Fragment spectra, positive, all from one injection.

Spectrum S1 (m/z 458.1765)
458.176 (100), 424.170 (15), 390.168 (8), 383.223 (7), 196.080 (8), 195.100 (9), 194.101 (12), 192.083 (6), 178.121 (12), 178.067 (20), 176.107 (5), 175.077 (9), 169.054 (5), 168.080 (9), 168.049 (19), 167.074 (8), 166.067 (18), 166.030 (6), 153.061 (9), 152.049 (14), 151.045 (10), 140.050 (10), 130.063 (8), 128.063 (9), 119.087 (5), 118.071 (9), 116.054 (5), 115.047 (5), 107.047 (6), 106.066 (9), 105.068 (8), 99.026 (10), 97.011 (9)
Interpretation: Small ions: 140.050 C10H6N+, 106.066 C7H8N+. Eluted at 311 s.

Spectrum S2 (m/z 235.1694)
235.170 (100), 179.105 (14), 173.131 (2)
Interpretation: The ion is C15H23O2+. A better scan would help confirm this. Eluted at 317 s.

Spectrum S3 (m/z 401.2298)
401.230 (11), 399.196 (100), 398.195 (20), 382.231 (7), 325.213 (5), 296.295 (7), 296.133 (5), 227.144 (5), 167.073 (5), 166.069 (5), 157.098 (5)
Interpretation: Ion formula probably C22H34NaO5+. A better scan would help confirm this. Much of the strong signal is not assigned to this ion. Eluted at 322 s.

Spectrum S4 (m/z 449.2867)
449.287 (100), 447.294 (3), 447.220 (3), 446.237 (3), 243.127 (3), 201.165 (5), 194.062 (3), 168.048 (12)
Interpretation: Ion formula probably C24H42NaO6+. A better scan would help confirm this. Eluted at 331 s.

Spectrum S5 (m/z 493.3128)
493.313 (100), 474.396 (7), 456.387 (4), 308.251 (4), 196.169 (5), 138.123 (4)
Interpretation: Ion formula probably C26H46NaO7+. A better scan would help confirm this. Eluted at 332 s.

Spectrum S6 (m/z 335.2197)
335.218 (19, C18H32NaO4+ precursor), 333.201 (6), 257.152 (4), 239.125 (7, C11H20NaO4+ (loss of C7H12)), 235.133 (7), 221.127 (6), 207.131 (13), 206.128 (100), 165.076 (4), 165.050 (5), 159.079 (8, C9H12NaO+), 135.078 (26, C7H12NaO+), 123.121 (5)
Interpretation: Ion C18H32NaO4+, likely [M+Na]+ of C18H32O4; structure open. Confidence 0.75. Eluted at 336 s.

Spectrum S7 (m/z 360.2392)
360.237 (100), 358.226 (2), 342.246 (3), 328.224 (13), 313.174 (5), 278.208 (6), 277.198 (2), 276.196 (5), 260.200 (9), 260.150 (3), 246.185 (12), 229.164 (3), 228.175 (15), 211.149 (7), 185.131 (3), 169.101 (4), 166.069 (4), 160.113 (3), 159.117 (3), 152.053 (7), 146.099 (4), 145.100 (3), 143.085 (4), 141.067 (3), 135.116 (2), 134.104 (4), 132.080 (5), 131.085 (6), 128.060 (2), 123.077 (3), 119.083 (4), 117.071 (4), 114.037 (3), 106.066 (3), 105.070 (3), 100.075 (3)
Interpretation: Formula candidates: C18H34NO6+ (70% of fragment height). Small ions: 169.101 C13H13+, 160.113 C11H14N+, 159.117 C12H15+, 145.100 C11H13+, 131.085 C10H11+, 117.071 C9H9+, 106.066 C7H8N+, 105.070 C8H9+. Eluted at 338 s.

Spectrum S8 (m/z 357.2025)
328.211 (31), 327.196 (42), 326.194 (25), 310.214 (17), 278.219 (23), 273.145 (63, C15H22NaO3+ (loss of C5H8O)), 246.176 (20), 233.117 (30, C14H17O3+), 229.083 (20, C12H14NaO3+), 228.176 (26), 193.085 (100, C11H13O3+), 192.077 (18, C11H12O3+•), 181.092 (18), 166.068 (46), 163.072 (18, C8H12NaO2+), 159.116 (27, C12H15+), 152.053 (24), 148.113 (25), 147.113 (34), 145.100 (47), 139.115 (22), 129.070 (19, C10H9+), 119.089 (37), 117.070 (18, C9H9+), 114.039 (20), 105.070 (29, C8H9+), 91.055 (46, C7H7+)
Interpretation: Ion formula probably C20H30NaO4+. A better scan would help confirm this. Confidence 0.67. Eluted at 346 s.

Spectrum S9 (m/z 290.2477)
290.248 (100, C19H32NO+ precursor), 257.193 (2), 231.179 (2), 178.167 (6), 177.164 (26, C13H21+), 176.147 (3), 175.147 (5, C13H19+), 135.115 (11), 123.080 (4, C8H11O+), 121.100 (5), 109.099 (3), 107.085 (5, C8H11+), 105.070 (2, C8H9+), 91.053 (3)
Interpretation: Ion formula probably C19H32NO+. Confidence 0.89. Eluted at 346 s.

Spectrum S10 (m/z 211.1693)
211.170 (7, C13H23O2+ precursor), 180.145 (10), 179.143 (69, C12H19O+ (loss of CH4O)), 162.136 (15), 161.132 (100, C12H17+ (loss of CH6O2)), 138.136 (13), 137.133 (24, C10H17+ (loss of C3H6O2)), 137.096 (15, C9H13O+ (loss of C4H10O)), 135.117 (37, C10H15+ (loss of C3H8O2)), 133.100 (31), 123.080 (7, C8H11O+ (loss of C5H12O)), 121.104 (10), 120.088 (9), 119.086 (48), 117.071 (5), 111.080 (7, C7H11O+), 109.065 (14, C7H9O+), 107.086 (8, C8H11+), 105.071 (25, C8H9+), 99.081 (11, C6H11O+), 96.090 (10), 95.085 (47, C7H11+), 95.050 (8, C6H7O+), 93.069 (6, C7H9+), 91.056 (9)
Interpretation: A weak lead: FA 12:2 methyl ester, C13H22O2, [M+H]+. Confidence 0.52. Eluted at 347 s.

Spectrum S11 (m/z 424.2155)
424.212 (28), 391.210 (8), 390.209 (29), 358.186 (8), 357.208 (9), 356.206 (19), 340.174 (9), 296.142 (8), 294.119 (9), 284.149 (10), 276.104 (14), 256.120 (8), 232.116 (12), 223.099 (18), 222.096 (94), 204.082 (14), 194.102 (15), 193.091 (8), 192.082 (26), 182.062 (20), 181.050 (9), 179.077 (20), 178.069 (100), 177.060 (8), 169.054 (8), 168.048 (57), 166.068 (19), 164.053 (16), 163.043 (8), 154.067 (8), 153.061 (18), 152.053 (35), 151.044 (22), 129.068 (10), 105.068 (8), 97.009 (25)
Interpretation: Formula candidates: C22H34NO5S+ (92% of fragment height). If C22H34NO5S+: main product ions: 340.174 C21H26NOS+, 284.149 C14H22NO5+, 276.104 C15H18NO2S+, 232.116 C14H18NS+, 222.096 C12H16NOS+, 194.102 C7H16NO5+, 182.062 C9H12NOS+, 181.050 C9H9O4+, 178.069 C10H12NS+, 168.048 C8H10NOS+, 166.068 C9H12NS+, 164.053 C9H10NS+, 163.043 C6H11O3S+, 152.053 C8H10NS+. Eluted at 349 s.

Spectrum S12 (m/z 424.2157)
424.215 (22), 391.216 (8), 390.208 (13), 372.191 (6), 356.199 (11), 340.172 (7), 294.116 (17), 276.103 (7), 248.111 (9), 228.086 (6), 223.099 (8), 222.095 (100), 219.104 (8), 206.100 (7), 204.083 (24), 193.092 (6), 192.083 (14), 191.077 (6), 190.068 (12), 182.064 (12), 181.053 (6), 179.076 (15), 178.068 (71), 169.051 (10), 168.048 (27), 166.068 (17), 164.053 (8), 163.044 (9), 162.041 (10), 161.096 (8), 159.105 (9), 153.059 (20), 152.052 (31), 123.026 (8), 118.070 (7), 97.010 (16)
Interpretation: Formula candidates: C22H34NO5S+ (95% of fragment height). If right, neutral C22H33NO5S, [M+H]+. If C22H34NO5S+: peaks explained: 340.172 C21H26NOS+, 294.116 C15H20NO3S+, 248.111 C14H18NOS+, 228.086 C10H14NO5+, 222.095 C12H16NOS+, 219.104 C10H19O3S+, 206.100 C12H16NS+, 204.083 C12H14NS+, 192.083 C11H14NS+, 190.068 C11H12NS+, 182.064 C9H12NOS+, 181.053 C6H13O4S+, 178.068 C10H12NS+, 168.048 C8H10NOS+, 166.068 C9H12NS+, 164.053 C9H10NS+, 162.041 C5H8NO5+, 161.096 C11H13O+, 152.052 C8H10NS+, 123.026 C7H7S+, 97.010 C5H5S+. Eluted at 350 s.

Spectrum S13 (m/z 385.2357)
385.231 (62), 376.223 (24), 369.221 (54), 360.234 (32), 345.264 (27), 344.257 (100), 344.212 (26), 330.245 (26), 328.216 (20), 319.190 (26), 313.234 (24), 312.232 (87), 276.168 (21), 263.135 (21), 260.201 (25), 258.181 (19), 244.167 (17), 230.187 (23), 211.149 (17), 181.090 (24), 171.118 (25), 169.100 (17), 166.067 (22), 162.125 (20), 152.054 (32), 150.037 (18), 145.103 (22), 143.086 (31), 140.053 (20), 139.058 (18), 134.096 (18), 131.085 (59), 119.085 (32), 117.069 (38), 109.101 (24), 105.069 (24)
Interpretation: Small ions: 171.118 C13H15+, 143.086 C11H11+, 134.096 C9H12N+, 131.085 C10H11+, 119.085 C9H11+, 117.069 C9H9+, 109.101 C8H13+. Eluted at 351 s.

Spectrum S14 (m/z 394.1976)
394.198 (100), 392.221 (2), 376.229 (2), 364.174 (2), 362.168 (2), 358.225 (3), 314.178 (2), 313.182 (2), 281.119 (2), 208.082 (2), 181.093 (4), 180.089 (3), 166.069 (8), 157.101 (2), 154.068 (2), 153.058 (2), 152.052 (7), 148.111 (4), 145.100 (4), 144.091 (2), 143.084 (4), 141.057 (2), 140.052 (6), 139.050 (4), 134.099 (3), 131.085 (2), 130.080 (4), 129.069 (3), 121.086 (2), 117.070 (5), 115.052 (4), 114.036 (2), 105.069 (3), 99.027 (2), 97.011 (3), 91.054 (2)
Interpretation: Small ions: 157.101 C12H13+, 139.050 C6H7N2O2+, 131.085 C10H11+, 129.069 C10H9+, 121.086 C5H13O3+, 117.070 C9H9+, 105.069 C8H9+, 91.054 C7H7+. Eluted at 354 s.

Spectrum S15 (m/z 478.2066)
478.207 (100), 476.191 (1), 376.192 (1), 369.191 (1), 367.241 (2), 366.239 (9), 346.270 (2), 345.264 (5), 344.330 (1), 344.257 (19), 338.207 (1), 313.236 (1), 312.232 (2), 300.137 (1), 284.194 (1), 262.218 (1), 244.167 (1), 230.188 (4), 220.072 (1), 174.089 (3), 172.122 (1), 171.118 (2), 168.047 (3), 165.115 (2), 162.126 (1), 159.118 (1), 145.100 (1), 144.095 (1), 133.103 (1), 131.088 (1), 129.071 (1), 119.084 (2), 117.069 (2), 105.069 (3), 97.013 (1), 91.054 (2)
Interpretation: Small ions: 159.118 C12H15+, 117.069 C9H9+, 105.069 C8H9+, 91.054 C7H7+. Eluted at 356 s.

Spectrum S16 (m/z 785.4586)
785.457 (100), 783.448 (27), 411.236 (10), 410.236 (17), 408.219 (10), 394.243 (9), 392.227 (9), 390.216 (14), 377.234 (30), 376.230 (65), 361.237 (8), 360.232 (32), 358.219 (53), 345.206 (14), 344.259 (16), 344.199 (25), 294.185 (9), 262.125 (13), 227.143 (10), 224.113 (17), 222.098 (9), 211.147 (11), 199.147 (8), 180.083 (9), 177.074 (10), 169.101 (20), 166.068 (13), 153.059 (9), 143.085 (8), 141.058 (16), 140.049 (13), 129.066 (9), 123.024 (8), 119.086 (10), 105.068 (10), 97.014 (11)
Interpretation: Small ions: 169.101 C13H13+, 119.086 C9H11+. Eluted at 362 s.

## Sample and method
Organism or sample type: Cyanobacteria
Instrument: maXis
Dataset: Cyanobacteria Plate 32 33 34
Tags: cyanobacterial extracts
MassIVE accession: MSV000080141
